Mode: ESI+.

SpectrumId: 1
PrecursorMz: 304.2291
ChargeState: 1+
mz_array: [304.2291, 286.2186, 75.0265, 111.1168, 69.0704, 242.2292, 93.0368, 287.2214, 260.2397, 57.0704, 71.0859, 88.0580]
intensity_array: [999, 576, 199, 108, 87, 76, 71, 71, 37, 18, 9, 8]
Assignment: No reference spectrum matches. Formula candidates: C16H34NO2S+ (score 0.56, explains 80%). Top candidate: [M+H]+ of C16H33NO2S. If C16H34NO2S+: fragments: 286.2186 C16H32NOS+, 260.2397 C15H34NS+, 111.1168 C8H15+, 93.0368 C3H9OS+, 75.0265 C3H7S+, 69.0704 C5H9+. Losses from the precursor: H2O to 286.2186. Elutes at 568 s.

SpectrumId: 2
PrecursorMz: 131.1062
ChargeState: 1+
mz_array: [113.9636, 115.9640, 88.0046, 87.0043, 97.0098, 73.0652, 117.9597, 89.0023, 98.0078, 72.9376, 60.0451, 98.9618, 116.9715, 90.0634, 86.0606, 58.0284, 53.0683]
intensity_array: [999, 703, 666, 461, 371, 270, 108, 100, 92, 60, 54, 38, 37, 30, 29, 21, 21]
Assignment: Ion C7H15O2+, likely [M+H]+ of C7H14O2; structure open. Much of the strong signal is not assigned to this ion. Elutes at 569 s.

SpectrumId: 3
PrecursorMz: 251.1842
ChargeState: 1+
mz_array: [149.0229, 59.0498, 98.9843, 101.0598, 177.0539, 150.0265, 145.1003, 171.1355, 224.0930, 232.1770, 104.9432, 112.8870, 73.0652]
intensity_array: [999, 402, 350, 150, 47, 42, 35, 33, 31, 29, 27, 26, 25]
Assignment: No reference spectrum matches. No confident formula. Fragments with one fitting formula: 59.0498 C3H7O+. Elutes at 569 s.

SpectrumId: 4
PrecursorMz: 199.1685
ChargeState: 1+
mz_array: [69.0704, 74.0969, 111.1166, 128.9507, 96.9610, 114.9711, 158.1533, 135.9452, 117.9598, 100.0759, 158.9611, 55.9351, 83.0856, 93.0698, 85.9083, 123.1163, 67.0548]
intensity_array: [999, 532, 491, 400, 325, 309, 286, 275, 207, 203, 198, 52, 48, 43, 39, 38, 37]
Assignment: Ion formula C12H23O2+; adduct and structure open. Much of the strong signal is not assigned to this ion. Elutes at 569 s.

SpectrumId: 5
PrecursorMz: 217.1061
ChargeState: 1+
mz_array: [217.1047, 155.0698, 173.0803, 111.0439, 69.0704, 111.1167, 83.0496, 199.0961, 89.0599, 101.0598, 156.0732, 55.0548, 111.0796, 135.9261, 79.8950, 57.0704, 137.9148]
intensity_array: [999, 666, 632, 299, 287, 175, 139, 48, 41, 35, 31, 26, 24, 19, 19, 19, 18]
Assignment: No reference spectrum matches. Formula candidates: C10H17O5+ (score 0.81, explains 89%). Top candidate: [M+H]+ of C10H16O5. If C10H17O5+: peaks explained: 199.0961 C10H15O4+, 173.0803 C8H13O4+, 155.0698 C8H11O3+, 111.1167 C8H15+, 111.0439 C6H7O2+, 101.0598 C5H9O2+, 89.0599 C4H9O2+, 83.0496 C5H7O+, 69.0704 C5H9+. Elutes at 570 s.

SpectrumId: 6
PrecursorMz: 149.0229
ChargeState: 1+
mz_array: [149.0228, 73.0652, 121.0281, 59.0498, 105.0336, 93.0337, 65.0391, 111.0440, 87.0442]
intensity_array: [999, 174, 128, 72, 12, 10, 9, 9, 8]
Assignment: Ion formula C8H5O3+; adduct and structure open. Possibly formed in the source. Elutes at 570 s.

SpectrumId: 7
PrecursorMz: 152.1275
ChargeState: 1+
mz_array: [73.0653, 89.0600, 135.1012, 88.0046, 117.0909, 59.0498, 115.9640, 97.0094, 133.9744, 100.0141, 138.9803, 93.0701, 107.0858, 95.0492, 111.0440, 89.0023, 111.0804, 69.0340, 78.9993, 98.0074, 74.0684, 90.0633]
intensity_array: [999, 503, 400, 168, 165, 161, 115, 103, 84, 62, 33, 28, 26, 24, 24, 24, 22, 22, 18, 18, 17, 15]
label: ["C4H9O+ (C2H9NO2 lost)", "C4H9O2+ (C2H9NO lost)", "C6H15O3+ (NH3 lost)", null, "C6H13O2+ (H2O + NH3 lost)", "C3H7O+ (C3H11NO2 lost)", null, null, null, null, null, null, null, null, null, null, null, null, null, null, null, null]
Assignment: Tentatively 2-(2-Ethoxyethoxy)ethanol, CCOCCOCCO (C6H14O3, [M+NH4]+). Likely class: Organooxygen compounds. (p = 0.64). Elutes at 570 s.
Structure candidates for C6H14O3 [M+NH4]+, most likely first: 2-(2-Ethoxyethoxy)ethanol, CCOCCOCCO (64%); other (36%)

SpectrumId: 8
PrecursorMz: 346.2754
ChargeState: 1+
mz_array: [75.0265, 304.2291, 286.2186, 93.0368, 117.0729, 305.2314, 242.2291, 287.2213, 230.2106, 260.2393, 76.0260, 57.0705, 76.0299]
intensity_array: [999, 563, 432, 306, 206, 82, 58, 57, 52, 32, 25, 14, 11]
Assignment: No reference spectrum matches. Formula candidates: C19H40NO2S+ (score 0.11, explains 81%). Losses from the precursor: C3H6 to 304.2291. Elutes at 571 s.

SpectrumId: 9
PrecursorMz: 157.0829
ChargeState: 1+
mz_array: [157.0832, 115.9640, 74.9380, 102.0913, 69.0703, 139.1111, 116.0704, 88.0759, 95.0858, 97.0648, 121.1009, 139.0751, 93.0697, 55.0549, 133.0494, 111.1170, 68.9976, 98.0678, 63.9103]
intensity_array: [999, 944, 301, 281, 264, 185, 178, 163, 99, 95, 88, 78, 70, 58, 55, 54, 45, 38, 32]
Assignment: Ion formula C6H14NaO3+; adduct and structure open. Another ion of the same compound would help confirm this. Much of the strong signal is not assigned to this ion. Elutes at 572 s.

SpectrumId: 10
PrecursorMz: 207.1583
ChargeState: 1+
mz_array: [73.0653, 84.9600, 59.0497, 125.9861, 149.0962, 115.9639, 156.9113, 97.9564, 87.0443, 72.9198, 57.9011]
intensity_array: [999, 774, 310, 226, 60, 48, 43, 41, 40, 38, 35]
label: ["C4H9O+ (C6H14O3 lost)", null, "C3H7O+ (C7H16O3 lost)", null, null, null, null, null, null, null, null]
Assignment: Ion C10H23O4+, likely [M+H]+ of C10H22O4; structure open. Likely class: Organooxygen compounds. This scan alone may not settle the call. (p = 0.89). Elutes at 572 s.
Structure candidates for C10H22O4 [M+H]+, most likely first: COCC(C)OCC(C)OCC(C)O (39%); 2-[2-(2-methoxypropoxy)propoxy]propan-1-ol, COC(C)COC(C)COC(C)CO (9%); 2-[1-(1-methoxypropan-2-yloxy)propan-2-yloxy]propan-1-ol, COCC(C)OCC(C)OC(C)CO (3%); 1-[1-(2-methoxypropoxy)propan-2-yloxy]propan-2-ol, COC(C)COCC(C)OCC(C)O (3%); other (46%)

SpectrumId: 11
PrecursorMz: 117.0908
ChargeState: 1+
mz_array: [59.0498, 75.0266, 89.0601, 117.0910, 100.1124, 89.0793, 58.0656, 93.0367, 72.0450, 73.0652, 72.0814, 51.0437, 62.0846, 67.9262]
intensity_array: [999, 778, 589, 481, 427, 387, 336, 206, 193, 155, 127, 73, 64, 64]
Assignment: Tentative composition C6H13O2+. Possibly formed in the source. Much of the strong signal is not assigned to this ion. Elutes at 573 s.

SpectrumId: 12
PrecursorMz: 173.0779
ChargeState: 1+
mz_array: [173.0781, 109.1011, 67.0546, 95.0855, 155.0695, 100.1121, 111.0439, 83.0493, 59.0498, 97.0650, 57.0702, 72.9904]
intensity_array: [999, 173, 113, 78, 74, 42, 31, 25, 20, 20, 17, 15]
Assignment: Tentative composition C6H14NaO4+. Elutes at 573 s.

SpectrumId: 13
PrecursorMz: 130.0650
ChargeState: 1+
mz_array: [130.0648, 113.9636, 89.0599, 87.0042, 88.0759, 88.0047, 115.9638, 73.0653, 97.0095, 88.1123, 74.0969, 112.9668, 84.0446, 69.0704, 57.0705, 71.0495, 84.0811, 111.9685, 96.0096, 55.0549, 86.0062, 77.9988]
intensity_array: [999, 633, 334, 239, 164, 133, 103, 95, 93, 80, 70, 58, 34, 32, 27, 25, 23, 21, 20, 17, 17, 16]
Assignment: Tentative composition C9H8N+. The call may need more than this one scan. Elutes at 574 s.

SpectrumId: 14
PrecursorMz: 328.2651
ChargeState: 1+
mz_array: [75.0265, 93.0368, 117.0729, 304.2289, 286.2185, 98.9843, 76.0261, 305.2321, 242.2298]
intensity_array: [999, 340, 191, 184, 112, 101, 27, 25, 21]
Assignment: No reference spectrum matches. Formula candidates: C19H38NOS+ (score 0.36, explains 66%). Losses from the precursor: C3H6 to 286.2185. Elutes at 575 s.

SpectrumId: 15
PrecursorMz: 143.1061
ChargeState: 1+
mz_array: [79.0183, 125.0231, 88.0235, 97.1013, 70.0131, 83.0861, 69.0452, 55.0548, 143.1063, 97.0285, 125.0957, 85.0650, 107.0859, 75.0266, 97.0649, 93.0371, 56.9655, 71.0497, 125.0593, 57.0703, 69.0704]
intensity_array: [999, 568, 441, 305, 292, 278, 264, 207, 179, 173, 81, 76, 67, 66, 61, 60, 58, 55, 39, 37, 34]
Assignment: Ion C8H15O2+, likely [M+H]+ of C8H14O2; structure open. Much of the strong signal is not assigned to this ion. Elutes at 576 s.

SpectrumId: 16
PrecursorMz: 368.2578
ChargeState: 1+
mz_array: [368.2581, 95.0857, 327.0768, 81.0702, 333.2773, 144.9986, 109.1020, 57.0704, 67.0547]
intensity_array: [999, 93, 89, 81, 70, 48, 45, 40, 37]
label: ["C24H34NO2+ precursor", "C7H11+", null, "C6H9+", null, null, "C8H13+", "C4H9+", "C5H7+"]
Assignment: Tentative composition C24H34NO2+. This scan alone may not settle the call. (p = 0.73). Elutes at 577 s.

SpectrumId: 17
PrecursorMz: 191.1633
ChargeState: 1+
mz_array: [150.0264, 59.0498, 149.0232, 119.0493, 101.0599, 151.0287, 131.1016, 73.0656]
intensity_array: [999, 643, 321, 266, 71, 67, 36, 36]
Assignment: Tentative composition C10H23O3+. Much of the strong signal is not assigned to this ion. Elutes at 579 s.

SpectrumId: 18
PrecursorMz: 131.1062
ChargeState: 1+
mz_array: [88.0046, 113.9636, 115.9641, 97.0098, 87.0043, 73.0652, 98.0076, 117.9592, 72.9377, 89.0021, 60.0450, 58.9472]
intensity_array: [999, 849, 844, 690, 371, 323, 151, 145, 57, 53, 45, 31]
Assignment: Ion C7H15O2+, likely [M+H]+ of C7H14O2; structure open. Much of the strong signal is not assigned to this ion. Elutes at 580 s.

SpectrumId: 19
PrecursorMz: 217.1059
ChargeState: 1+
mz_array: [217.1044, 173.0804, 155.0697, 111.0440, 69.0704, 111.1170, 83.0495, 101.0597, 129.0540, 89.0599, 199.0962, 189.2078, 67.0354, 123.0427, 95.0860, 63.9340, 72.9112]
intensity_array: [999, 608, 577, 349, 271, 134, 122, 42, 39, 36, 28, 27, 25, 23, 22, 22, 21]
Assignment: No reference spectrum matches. Formula candidates: C10H17O5+ (score 0.80, explains 85%). Top candidate: [M+H]+ of C10H16O5. If C10H17O5+: main product ions: 199.0962 C10H15O4+, 173.0804 C8H13O4+, 155.0697 C8H11O3+, 129.0540 C6H9O3+, 111.1170 C8H15+, 111.0440 C6H7O2+, 101.0597 C5H9O2+, 89.0599 C4H9O2+, 83.0495 C5H7O+, 69.0704 C5H9+. Elutes at 581 s.

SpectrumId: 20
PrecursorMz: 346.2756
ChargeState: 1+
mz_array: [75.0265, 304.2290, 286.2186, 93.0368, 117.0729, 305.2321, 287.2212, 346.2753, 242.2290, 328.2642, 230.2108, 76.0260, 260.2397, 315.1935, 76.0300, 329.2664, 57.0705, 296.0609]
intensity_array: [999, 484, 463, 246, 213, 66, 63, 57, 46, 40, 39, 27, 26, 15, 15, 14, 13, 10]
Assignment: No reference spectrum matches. Formula candidates: C19H40NO2S+ (score 0.29, explains 73%). Losses from the precursor: C3H6 to 304.2290. Elutes at 581 s.

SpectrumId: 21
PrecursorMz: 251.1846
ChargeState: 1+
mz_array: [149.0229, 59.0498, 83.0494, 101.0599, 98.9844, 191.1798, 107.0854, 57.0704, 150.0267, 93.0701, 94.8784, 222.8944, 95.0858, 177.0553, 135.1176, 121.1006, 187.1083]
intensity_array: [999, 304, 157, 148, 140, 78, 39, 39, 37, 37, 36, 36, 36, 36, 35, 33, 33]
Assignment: Tentative composition C12H27O5+. The call may need more than this one scan. Much of the strong signal is not assigned to this ion. Elutes at 581 s.

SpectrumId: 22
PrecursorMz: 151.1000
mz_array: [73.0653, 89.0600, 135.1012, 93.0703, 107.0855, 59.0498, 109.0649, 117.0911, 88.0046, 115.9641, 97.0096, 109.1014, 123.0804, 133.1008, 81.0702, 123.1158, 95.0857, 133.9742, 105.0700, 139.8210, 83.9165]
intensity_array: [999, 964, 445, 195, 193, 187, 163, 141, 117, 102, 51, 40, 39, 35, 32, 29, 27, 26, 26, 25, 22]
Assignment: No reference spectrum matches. No confident formula. Fragments with one fitting formula: 109.0649 C7H9O+, 107.0855 C8H11+, 93.0703 C7H9+. Elutes at 583 s.

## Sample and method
Organisms in the study include: Bacteria, Fungi
Instrument: Q Exactive Plus
Material: building material coupon swab
Setting: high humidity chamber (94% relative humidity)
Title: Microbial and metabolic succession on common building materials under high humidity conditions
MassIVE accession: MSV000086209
